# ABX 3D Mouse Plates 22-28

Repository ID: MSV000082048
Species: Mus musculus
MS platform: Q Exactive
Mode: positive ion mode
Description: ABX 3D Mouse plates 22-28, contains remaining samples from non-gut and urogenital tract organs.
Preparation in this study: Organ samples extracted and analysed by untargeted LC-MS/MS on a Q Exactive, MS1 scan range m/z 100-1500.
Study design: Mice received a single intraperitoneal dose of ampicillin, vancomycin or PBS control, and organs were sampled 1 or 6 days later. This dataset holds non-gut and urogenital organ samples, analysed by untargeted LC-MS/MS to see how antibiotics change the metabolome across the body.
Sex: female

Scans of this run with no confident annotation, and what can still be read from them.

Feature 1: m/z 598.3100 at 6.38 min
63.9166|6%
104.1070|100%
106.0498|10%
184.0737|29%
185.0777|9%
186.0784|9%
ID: By mass alone: 106.0498 C3H8NO3+, 104.1070 C5H14NO+. Commonly read as 104.1070 (choline), though other structures fit. Candidate ion formulas, none certain: C30H45N3NaO8+ 0.30. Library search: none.

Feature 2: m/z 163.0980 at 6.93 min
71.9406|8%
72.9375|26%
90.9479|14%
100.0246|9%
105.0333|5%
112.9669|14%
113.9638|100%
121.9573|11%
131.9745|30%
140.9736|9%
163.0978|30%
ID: Ion formula probably C8H11N4+. The call may need more than this one scan. Much of the strong signal is not assigned to this ion.

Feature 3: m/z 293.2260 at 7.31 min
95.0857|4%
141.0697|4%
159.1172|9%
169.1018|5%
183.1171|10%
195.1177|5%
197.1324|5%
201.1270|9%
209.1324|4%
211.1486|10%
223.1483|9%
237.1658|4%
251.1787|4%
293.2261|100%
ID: Ion formula probably C22H29+. This ion alone may not settle the call. Confidence 0.90.
Annotated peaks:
95.0857 C7H11+ loss of C15H18
141.0697 C11H9+ loss of C11H20
159.1172 C12H15+ loss of C10H14
169.1018 C13H13+ loss of C9H16
183.1171 C14H15+ loss of C8H14
195.1177 C15H15+ loss of C7H14
197.1324 C15H17+ loss of C7H12
209.1324 C16H17+ loss of C6H12
211.1486 C16H19+ loss of C6H10
223.1483 C17H19+ loss of C5H10
293.2261 C22H29+ precursor
